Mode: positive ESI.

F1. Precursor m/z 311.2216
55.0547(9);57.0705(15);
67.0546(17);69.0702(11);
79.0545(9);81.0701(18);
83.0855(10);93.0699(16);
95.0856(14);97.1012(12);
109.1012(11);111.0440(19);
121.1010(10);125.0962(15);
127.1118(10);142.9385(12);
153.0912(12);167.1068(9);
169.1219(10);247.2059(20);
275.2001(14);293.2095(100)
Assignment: Ion formula C18H31O4+; adduct and structure open. Elutes at 5.1 min.
Assigned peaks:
- 55.0547: C4H7+
- 57.0705: C4H9+
- 67.0546: C5H7+
- 69.0702: C5H9+
- 79.0545: C6H7+
- 81.0701: C6H9+
- 83.0855: C6H11+
- 93.0699: C7H9+
- 95.0856: C7H11+
- 97.1012: C7H13+
- 109.1012: C8H13+
- 111.0440: C6H7O2+
- 121.1010: C9H13+
- 125.0962: C8H13O+
- 127.1118: C8H15O+
- 153.0912: C9H13O2+
- 167.1068: C10H15O2+
- 169.1219: C10H17O2+
- 247.2059: C17H27O+
- 275.2001: C18H27O2+

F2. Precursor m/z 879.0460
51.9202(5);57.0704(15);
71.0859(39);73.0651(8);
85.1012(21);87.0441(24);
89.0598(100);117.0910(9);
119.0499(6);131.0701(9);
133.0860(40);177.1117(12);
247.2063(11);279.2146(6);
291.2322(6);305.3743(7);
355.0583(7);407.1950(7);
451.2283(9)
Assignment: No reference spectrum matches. Formula: undetermined. Fragments with one fitting formula: 133.0860 C6H13O3+, 131.0701 C6H11O3+, 117.0910 C6H13O2+, 89.0598 C4H9O2+, 87.0441 C4H7O2+, 85.1012 C6H13+, 73.0651 C4H9O+, 71.0859 C5H11+, 57.0704 C4H9+. Commonly read as 133.0860 (polyethylene glycol unit), 89.0598 (polyethylene glycol unit), though other structures fit. Elutes at 5.4 min.

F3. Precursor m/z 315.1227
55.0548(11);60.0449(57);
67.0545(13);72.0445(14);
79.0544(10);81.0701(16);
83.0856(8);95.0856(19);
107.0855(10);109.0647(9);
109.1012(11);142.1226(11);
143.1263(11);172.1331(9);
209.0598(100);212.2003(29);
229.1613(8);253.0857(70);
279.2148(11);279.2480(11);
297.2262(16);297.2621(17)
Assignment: Best ion formula, uncertain: C18H19O5+. Elutes at 4.0 min.
Assigned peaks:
- 55.0548: C4H7+
- 67.0545: C5H7+
- 79.0544: C6H7+
- 81.0701: C6H9+
- 83.0856: C6H11+
- 95.0856: C7H11+
- 107.0855: C8H11+
- 109.0647: C7H9O+
- 109.1012: C8H13+
- 209.0598: C14H9O2+
- 253.0857: C16H13O3+

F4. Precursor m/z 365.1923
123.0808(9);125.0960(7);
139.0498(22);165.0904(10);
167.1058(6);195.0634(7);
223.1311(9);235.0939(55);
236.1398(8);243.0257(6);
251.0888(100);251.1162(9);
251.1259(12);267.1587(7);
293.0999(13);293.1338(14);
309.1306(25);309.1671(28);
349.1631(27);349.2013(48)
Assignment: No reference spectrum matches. Formula: undetermined. Mass differences fit C4H8 to 309.1306. Fragments with one fitting formula: 139.0498 C6H7N2O2+, 125.0960 C8H13O+, 123.0808 C8H11O+. Elutes at 2.7 min.

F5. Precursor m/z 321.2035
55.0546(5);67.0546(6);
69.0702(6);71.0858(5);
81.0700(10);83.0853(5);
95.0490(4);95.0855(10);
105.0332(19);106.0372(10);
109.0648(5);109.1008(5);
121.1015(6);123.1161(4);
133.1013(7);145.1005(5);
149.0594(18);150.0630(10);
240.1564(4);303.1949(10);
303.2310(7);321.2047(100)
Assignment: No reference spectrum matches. Formula: undetermined. Fragments with one fitting formula: 121.1015 C9H13+, 109.1008 C8H13+, 109.0648 C7H9O+, 95.0855 C7H11+, 95.0490 C6H7O+, 83.0853 C6H11+, 81.0700 C6H9+, 71.0858 C5H11+, 69.0702 C5H9+, 67.0546 C5H7+, 55.0546 C4H7+. Elutes at 4.8 min.

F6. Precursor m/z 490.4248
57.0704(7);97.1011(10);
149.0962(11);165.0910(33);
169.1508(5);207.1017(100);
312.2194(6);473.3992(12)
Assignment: Tentatively alpha-TOCHOPHERYL ACETATE, CC(=O)Oc1c(C)c(C)c2c(c1C)CCC(C)(CCCC(C)CCCC(C)CCCC(C)C)O2 or a related isomer (C31H52O3, [M+NH4]+). Class: Prenol lipids. Elutes at 8.2 min.
Assigned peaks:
- 57.0704: C4H9+
- 97.1011: C7H13+
- 149.0962: C10H13O+
- 165.0910: C10H13O2+
- 207.1017: C12H15O3+
- 473.3992: C31H53O3+
Structure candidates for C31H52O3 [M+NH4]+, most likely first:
- alpha-TOCHOPHERYL ACETATE, CC(=O)Oc1c(C)c(C)c2c(c1C)CCC(C)(CCCC(C)CCCC(C)CCCC(C)C)O2 61%
- CCCCCCCCCCCCCCCCC1(C)CCc2c(C)c(OC(C)=O)c(C)c(C)c2O1 5%
- CC(=O)Oc1c(C)c(C)c2c(c1C)CCC(C)(CCCCC(C)CCCC(C)CCC(C)C)O2 4%
- CCC(C)CCCC(C)CCCC(C)CCC1(C)CCc2c(C)c(OC(C)=O)c(C)c(C)c2O1 3%
- CCC(CCCC(C)CCCC(C)C)CCC1(C)CCc2c(C)c(OC(C)=O)c(C)c(C)c2O1 3%
- other 24%

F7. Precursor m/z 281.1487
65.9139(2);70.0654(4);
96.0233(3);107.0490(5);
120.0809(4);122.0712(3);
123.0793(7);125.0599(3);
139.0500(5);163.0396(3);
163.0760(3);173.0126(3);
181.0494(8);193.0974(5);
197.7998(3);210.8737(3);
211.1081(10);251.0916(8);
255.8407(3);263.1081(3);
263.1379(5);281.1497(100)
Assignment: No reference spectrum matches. Formula: undetermined. Mass differences fit H2O to 263.1379. Fragments with one fitting formula: 139.0500 C6H7N2O2+, 125.0599 C7H9O2+, 122.0712 C6H8N3+, 120.0809 C8H10N+, 107.0490 C7H7O+, 70.0654 C4H8N+. Commonly read as 120.0809 (phenylalanine immonium), 70.0654 (proline immonium), though other structures fit. Elutes at 0.5 min.

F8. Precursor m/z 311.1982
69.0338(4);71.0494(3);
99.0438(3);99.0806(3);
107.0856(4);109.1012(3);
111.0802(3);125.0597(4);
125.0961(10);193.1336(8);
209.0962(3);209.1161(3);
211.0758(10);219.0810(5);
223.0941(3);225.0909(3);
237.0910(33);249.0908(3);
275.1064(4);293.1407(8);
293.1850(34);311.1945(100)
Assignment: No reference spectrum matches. Formula: undetermined. Fragments with one fitting formula: 125.0961 C8H13O+, 125.0597 C7H9O2+, 111.0802 C7H11O+, 109.1012 C8H13+, 107.0856 C8H11+, 99.0806 C6H11O+, 99.0438 C5H7O2+, 71.0494 C4H7O+, 69.0338 C4H5O+. Elutes at 2.7 min.

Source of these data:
Organism or sample type: Homo sapiens
Mass spectrometer: Q Exactive
Sample: clinical group: Staphylococcus aureus device infection; extract: ethanol-water (1:1); treatment: bacteriophage therapy with antibiotics; time: day 1; material: skin swab; method: C18 reverse phase, positive ESI, Q Exactive
Study: Bacteriophage
